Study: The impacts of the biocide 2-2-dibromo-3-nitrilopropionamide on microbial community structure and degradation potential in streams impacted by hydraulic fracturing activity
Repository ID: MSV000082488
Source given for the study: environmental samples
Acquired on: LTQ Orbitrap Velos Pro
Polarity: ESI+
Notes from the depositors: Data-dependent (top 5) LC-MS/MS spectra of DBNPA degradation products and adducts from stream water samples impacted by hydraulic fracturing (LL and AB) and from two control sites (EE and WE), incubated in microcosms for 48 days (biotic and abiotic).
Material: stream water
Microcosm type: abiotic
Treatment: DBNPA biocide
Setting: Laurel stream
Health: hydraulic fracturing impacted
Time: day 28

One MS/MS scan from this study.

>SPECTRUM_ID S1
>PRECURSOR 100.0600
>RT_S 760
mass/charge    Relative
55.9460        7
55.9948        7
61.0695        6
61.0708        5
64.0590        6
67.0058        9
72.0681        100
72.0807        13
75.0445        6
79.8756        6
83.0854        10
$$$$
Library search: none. No confident formula.
